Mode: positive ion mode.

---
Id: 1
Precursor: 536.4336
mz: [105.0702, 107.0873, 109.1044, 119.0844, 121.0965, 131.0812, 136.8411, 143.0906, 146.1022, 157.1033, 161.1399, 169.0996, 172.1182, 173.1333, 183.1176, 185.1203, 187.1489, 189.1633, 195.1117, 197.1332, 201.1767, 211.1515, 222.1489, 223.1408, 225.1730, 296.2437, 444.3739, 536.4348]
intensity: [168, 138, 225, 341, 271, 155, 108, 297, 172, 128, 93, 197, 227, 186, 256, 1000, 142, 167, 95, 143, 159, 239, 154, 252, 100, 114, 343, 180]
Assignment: Fragments with one fitting formula: 173.1333 C13H17+, 172.1182 C6H14N5O+, 161.1399 C6H17N4O+, 131.0812 C5H11N2O2+, 105.0702 C8H9+. Formula: undetermined. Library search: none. Observed at 8.0 min. CE 20.

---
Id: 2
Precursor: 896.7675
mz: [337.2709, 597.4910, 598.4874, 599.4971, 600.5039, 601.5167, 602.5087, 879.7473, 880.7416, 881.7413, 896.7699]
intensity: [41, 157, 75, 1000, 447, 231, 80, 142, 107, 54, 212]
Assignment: Composition C57H102NO6+; not identified further. A better scan would help confirm this. Observed at 8.0 min. CE 20.

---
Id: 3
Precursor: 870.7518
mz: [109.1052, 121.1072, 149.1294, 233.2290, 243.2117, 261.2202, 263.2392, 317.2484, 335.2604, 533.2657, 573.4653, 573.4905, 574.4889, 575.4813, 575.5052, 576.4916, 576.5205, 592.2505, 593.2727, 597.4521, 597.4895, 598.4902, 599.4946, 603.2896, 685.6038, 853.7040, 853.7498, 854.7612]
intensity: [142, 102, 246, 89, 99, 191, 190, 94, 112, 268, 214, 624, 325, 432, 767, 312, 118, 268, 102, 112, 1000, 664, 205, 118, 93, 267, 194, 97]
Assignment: Composition C55H100NO6+; not identified further. A better scan would help confirm this. Observed at 8.0 min. CE 20.

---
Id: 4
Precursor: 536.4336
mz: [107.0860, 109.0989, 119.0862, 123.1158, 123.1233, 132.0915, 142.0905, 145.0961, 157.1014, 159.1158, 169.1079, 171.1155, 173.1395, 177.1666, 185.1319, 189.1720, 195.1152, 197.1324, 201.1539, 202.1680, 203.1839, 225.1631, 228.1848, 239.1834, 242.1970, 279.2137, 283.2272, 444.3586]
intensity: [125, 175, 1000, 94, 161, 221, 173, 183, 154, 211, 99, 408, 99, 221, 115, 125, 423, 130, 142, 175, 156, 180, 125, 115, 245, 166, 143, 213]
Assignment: Fragments with one fitting formula: 169.1079 C7H13N4O+, 157.1014 C12H13+, 145.0961 C6H13N2O2+, 119.0862 C9H11+, 107.0860 C8H11+. Formula: undetermined. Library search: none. Observed at 8.0 min. CE 20.

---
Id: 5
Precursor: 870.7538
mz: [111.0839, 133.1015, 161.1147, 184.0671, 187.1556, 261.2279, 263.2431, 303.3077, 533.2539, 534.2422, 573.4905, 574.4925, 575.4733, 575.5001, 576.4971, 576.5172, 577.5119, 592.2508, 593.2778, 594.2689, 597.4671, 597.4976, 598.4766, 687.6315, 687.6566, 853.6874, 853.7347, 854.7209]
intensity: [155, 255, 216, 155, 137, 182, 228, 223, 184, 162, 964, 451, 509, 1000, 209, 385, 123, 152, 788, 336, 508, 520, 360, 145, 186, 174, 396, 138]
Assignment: Composition C55H100NO6+; not identified further. Observed at 8.0 min. CE 20.

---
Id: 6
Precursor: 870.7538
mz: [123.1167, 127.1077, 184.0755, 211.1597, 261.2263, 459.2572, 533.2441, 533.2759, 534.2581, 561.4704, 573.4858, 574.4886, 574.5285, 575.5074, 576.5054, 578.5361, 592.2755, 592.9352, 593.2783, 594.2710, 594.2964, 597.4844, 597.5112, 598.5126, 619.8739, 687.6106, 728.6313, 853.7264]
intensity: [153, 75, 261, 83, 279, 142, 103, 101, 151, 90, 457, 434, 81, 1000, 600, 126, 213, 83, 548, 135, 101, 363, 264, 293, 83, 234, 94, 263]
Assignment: Losses from the precursor: NH3 to 853.7264. Composition C55H100NO6+; not identified further. Observed at 8.0 min. CE 20.

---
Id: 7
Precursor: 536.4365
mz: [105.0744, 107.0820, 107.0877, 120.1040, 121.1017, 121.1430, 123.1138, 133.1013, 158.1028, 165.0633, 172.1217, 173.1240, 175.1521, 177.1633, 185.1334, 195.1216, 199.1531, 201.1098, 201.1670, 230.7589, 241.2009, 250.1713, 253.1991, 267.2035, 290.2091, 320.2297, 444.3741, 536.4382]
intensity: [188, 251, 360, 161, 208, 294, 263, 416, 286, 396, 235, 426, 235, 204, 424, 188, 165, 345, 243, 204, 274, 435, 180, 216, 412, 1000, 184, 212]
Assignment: Fragments with one fitting formula: 133.1013 C10H13+. Formula: undetermined. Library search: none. Observed at 8.1 min. CE 20.

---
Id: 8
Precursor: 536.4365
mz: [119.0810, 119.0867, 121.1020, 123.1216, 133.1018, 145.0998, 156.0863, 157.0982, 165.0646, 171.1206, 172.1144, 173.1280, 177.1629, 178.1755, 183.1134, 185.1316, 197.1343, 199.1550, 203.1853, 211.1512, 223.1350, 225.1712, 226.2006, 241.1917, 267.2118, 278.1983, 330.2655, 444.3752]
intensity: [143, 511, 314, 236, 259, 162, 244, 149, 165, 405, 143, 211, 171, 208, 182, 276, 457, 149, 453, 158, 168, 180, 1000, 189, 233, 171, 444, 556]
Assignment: Fragments with one fitting formula: 133.1018 C10H13+, 119.0810 C4H11N2O2+. Formula: undetermined. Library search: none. Observed at 8.1 min. CE 20.

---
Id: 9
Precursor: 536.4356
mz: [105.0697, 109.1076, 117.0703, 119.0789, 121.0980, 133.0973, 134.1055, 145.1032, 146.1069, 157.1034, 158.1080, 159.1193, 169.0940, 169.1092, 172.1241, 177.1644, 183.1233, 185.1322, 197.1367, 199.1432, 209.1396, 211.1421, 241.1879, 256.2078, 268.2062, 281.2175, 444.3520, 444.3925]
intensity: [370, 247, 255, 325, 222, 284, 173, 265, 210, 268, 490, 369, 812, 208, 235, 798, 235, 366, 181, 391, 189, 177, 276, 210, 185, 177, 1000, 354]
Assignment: Fragments with one fitting formula: 117.0703 C9H9+, 105.0697 C8H9+. Formula: undetermined. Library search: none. Observed at 8.1 min. CE 20.

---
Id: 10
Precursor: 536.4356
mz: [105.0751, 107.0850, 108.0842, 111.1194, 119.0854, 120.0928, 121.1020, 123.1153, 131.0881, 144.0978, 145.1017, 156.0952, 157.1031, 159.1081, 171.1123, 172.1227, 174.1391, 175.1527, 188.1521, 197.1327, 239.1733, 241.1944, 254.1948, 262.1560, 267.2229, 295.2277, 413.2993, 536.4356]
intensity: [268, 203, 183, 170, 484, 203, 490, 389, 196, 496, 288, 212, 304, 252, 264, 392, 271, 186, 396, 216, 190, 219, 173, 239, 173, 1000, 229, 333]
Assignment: Fragments with one fitting formula: 145.1017 C11H13+, 119.0854 C9H11+, 107.0850 C8H11+. Formula: undetermined. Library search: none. Observed at 8.1 min. CE 20.

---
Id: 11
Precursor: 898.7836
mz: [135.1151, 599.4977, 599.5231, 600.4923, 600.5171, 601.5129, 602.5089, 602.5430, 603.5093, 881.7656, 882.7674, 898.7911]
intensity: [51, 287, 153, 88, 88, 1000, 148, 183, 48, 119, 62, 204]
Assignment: Composition C57H104NO6+; not identified further. A better scan would help confirm this. Observed at 8.2 min. CE 20.

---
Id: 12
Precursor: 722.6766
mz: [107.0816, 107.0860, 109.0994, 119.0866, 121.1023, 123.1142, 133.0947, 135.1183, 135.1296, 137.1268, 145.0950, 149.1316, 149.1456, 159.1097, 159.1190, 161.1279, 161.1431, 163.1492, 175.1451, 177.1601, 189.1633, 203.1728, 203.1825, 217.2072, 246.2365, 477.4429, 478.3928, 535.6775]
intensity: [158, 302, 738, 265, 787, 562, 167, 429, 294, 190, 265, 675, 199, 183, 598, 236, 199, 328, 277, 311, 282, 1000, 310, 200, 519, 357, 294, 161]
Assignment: Fragments: 477.4429 C35H57+, 149.1316 C11H17+. Tentative composition C49H88NO2+. Some main peaks are unassigned, so the spectrum may be mixed. Observed at 8.3 min. CE 20.

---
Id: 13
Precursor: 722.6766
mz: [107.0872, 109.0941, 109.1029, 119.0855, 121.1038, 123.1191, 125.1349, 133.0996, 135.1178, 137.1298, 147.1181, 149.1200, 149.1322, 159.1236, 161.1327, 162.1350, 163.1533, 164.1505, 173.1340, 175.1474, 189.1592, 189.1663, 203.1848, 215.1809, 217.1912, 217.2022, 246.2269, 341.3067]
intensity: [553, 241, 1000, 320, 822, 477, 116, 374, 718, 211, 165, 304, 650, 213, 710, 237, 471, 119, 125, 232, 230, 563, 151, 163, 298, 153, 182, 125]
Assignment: Tentative composition C49H88NO2+. Some main peaks are unassigned, so the spectrum may be mixed. Observed at 8.3 min. CE 20.

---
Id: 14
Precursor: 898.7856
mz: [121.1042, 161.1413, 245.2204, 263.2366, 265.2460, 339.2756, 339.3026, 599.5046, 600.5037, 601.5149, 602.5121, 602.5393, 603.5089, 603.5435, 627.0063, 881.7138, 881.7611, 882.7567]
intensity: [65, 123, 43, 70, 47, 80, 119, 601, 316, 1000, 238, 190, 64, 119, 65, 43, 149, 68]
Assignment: Losses from the precursor: NH3 to 881.7611. Main product ions: 881.7611 C57H101O6+, 602.5393 C35H72NO6+, 602.5121 C38H68NO4+, 599.5046 C39H67O4+. Composition C57H104NO6+; not identified further. Likely class: Glycerolipids. Observed at 8.3 min. CE 20.

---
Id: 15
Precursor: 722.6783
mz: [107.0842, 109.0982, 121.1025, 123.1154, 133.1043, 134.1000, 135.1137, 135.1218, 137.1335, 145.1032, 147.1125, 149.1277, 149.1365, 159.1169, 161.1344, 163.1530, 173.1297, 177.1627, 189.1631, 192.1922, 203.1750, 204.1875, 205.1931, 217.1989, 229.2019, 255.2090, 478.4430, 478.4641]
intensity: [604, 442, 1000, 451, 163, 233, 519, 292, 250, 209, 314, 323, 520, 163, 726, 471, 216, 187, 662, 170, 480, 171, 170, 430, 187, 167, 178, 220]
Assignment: Tentative composition C49H88NO2+. Some main peaks are unassigned, so the spectrum may be mixed. Observed at 8.3 min. CE 20.

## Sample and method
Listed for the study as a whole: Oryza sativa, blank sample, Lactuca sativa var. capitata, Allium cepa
Mass spectrometer: Waters Xevo G2 Q-Tof
Sample metadata: tissue: leaf, stem; cultivar: Gokuwase cisco; organism: Lactuca sativa var. capitata; growth med: soil (promix and vermiculite)
Dataset: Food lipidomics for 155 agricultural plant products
